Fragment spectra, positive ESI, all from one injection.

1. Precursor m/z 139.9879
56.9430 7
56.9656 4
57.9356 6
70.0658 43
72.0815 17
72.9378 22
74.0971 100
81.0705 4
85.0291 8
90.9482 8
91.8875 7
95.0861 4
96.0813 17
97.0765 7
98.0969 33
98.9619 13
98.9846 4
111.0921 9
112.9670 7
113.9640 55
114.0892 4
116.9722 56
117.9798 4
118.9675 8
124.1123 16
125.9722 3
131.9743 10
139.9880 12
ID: Likely inorganic or metal-containing ion. This scan alone may not settle the call. Retention 372 s.

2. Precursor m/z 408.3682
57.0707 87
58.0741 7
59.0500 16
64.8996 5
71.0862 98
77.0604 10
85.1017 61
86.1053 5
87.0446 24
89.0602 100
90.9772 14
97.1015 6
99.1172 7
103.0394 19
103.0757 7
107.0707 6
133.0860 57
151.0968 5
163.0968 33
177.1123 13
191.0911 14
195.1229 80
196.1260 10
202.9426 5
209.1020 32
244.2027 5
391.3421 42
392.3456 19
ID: Tentatively 2-[2-[2-(2-tetradecoxyethoxy)ethoxy]ethoxy]ethanol, CCCCCCCCCCCCCCOCCOCCOCCOCCO or a related isomer (C22H46O5, [M+NH4]+). Retention 374 s.
Peak formulas, by exact mass: 391.3421 = C22H47O5+ loss of NH3; 195.1229 = C8H19O5+; 163.0968 = C7H15O4+; 151.0968 = C6H15O4+; 107.0707 = C4H11O3+; 103.0757 = C5H11O2+; 103.0394 = C4H7O3+; 99.1172 = C7H15+; 97.1015 = C7H13+; 87.0446 = C4H7O2+; 85.1017 = C6H13+; 77.0604 = C3H9O2+; 71.0862 = C5H11+; 59.0500 = C3H7O+; 57.0707 = C4H9+
Chance of each structure for C22H46O5 [M+NH4]+: 20% 2-[2-[2-(2-tetradecoxyethoxy)ethoxy]ethoxy]ethanol, CCCCCCCCCCCCCCOCCOCCOCCOCCO; 80% something else

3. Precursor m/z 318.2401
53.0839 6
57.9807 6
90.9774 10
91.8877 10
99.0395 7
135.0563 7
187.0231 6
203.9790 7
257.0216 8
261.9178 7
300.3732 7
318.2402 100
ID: The ion is C18H33NNaO2+. This ion alone may not settle the call. Retention 376 s.

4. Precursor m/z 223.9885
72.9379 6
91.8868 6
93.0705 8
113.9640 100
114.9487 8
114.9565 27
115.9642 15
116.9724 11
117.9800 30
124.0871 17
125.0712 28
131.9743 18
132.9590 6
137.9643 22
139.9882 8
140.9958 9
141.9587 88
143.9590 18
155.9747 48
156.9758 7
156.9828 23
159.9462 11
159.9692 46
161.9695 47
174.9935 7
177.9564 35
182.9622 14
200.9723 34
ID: Likely inorganic or metal-containing ion. Retention 376 s.

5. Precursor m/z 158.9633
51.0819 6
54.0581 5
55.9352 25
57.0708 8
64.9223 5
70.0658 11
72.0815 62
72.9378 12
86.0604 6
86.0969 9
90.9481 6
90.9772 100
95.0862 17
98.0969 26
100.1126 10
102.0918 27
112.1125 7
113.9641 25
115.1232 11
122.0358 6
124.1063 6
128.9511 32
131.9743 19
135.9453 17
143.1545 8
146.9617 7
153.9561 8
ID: Likely inorganic or metal-containing ion. Retention 377 s.

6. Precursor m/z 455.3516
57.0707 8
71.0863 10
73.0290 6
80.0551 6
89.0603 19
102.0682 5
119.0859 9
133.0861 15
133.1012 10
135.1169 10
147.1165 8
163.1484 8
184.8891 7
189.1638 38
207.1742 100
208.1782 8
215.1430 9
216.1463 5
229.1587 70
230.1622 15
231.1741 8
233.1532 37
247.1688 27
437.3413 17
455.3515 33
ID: Best ion formula, uncertain: C30H47O3+. Retention 378 s.
Peak formulas, by exact mass: 455.3515 = C30H47O3+ precursor; 231.1741 = C16H23O+; 229.1587 = C16H21O+; 215.1430 = C15H19O+; 207.1742 = C14H23O+; 189.1638 = C14H21+; 163.1484 = C12H19+; 147.1165 = C11H15+; 135.1169 = C10H15+; 133.1012 = C10H13+; 119.0859 = C9H11+; 73.0290 = C3H5O2+; 71.0863 = C5H11+; 57.0707 = C4H9+
Chance of each structure for C30H46O3 [M+H]+: 14% Abruslactone A, CC12CC(OC1=O)C1(C)CCC3(C)C(=CCC4C5(C)CCC(O)C(C)(C)C5CCC43C)C1C2; 86% something else

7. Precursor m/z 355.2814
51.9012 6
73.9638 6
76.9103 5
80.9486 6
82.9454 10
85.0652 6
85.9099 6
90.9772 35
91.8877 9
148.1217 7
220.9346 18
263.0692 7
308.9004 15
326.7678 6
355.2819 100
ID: The ion is C19H40NaO4+. This ion alone may not settle the call. Retention 380 s.

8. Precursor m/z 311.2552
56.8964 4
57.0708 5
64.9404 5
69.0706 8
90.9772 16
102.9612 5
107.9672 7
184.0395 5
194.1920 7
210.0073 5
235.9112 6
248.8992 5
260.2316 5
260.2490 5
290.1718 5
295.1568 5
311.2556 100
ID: The ion is C17H36NaO3+. This ion alone may not settle the call. Retention 381 s.

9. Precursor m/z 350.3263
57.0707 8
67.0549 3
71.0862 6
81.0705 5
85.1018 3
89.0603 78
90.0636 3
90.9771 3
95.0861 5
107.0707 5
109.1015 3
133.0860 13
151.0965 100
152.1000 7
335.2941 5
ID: Tentatively 2-[2-(2-tridecoxyethoxy)ethoxy]ethanol, CCCCCCCCCCCCCOCCOCCOCCO or a related isomer (C19H40O4, [M+NH4]+). Retention 381 s.
Peak formulas, by exact mass: 151.0965 = C6H15O4+ loss of C13H29N; 107.0707 = C4H11O3+; 95.0861 = C7H11+; 81.0705 = C6H9+; 71.0862 = C5H11+; 57.0707 = C4H9+
Chance of each structure for C19H40O4 [M+NH4]+: 56% 2-[2-(2-tridecoxyethoxy)ethoxy]ethanol, CCCCCCCCCCCCCOCCOCCOCCO; 7% 2-[2-[2-(11-methyldodecoxy)ethoxy]ethoxy]ethanol, CC(C)CCCCCCCCCCOCCOCCOCCO; 37% something else

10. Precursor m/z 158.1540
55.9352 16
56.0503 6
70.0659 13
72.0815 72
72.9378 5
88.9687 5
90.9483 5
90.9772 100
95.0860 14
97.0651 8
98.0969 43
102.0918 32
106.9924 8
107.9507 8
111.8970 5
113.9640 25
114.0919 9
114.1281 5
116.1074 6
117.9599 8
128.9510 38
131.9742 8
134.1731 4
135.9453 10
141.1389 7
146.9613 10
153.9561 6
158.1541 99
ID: C9H20NO+; most likely C9H19NO as [M+H]+. No structure assigned. Retention 384 s.

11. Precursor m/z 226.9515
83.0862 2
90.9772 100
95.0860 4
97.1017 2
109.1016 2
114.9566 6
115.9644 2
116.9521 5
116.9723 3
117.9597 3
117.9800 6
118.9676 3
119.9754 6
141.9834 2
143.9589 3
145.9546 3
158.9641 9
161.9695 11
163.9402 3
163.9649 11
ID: Likely inorganic or metal-containing ion. Retention 385 s.

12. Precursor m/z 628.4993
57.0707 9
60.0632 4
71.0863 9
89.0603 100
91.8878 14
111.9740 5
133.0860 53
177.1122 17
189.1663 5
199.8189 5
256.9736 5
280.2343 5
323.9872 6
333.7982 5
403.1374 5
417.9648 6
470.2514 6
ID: C32H70NO10+; most likely C32H66O10 as [M+NH4]+. No structure assigned. This scan alone may not settle the call. Retention 388 s.
Peak formulas, by exact mass: 177.1122 = C8H17O4+; 133.0860 = C6H13O3+; 89.0603 = C4H9O2+; 71.0863 = C5H11+; 57.0707 = C4H9+
Chance of each structure for C32H66O10 [M+NH4]+: 45% CCCCCCCCCCCCCCOCCOCCOCCOCCOCCOCCOCCOCCOCCO; 55% something else

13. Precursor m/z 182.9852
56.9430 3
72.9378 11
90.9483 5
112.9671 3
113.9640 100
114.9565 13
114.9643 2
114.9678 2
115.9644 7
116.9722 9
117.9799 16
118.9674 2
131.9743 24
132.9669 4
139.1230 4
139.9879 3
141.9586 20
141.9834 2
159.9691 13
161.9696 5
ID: Likely inorganic or metal-containing ion. Retention 389 s.

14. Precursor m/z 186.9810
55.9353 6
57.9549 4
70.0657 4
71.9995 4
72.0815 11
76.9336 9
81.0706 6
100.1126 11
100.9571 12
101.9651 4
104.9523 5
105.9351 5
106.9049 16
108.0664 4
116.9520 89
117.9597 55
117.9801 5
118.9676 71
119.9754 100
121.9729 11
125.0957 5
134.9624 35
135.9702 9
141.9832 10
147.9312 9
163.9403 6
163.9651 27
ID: Likely inorganic or metal-containing ion. Retention 389 s.

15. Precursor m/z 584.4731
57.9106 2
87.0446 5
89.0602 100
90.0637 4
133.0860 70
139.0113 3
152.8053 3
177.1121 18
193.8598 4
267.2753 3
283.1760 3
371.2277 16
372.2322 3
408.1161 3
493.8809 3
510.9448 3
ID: Tentatively CCCCCCCCCCCCCCOCCOCCOCCOCCOCCOCCOCCOCCO or a related isomer (C30H62O9, [M+NH4]+). Class: Organooxygen compounds. Retention 392 s.
Peak formulas, by exact mass: 371.2277 = C16H35O9+; 177.1121 = C8H17O4+; 133.0860 = C6H13O3+; 89.0602 = C4H9O2+; 87.0446 = C4H7O2+
Chance of each structure for C30H62O9 [M+NH4]+: 60% CCCCCCCCCCCCCCOCCOCCOCCOCCOCCOCCOCCOCCO; 40% something else

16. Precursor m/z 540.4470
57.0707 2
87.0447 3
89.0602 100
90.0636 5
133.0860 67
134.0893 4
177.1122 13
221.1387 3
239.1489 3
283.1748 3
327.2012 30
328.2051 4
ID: Tentatively CCCCCCCCCCCCCCOCCOCCOCCOCCOCCOCCOCCO or a related isomer (C28H58O8, [M+NH4]+). Retention 393 s.
Chance of each structure for C28H58O8 [M+NH4]+: 60% CCCCCCCCCCCCCCOCCOCCOCCOCCOCCOCCOCCO; 40% something else

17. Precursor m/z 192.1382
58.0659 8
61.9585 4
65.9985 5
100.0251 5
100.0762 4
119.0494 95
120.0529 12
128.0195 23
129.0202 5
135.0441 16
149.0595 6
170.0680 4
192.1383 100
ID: The ion is C12H18NO+. This scan alone may not settle the call. Retention 393 s.
Peak formulas, by exact mass: 192.1383 = C12H18NO+ precursor; 119.0494 = C8H7O+ loss of C4H11N; 100.0762 = C5H10NO+ loss of C7H8; 65.9985 = C3NO+ loss of C9H18; 58.0659 = C3H8N+ loss of C9H10O

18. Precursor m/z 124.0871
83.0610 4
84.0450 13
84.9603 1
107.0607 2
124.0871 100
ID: Best ion formula, uncertain: C6H10N3+. Retention 396 s.

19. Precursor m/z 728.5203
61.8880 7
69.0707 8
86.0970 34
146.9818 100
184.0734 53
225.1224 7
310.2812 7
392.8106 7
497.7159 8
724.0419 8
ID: Best ion formula, uncertain: C38H76NNaO8P+. Retention 396 s.
Peak formulas, by exact mass: 146.9818 = C2H5NaO4P+; 86.0970 = C5H12N+; 69.0707 = C5H9+

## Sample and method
Organism: Homo sapiens
Mass spectrometer: Q Exactive
Study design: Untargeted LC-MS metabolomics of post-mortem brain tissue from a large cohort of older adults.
Sample: material: brain tissue
Title: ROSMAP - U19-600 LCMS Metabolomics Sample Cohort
Keywords: brain
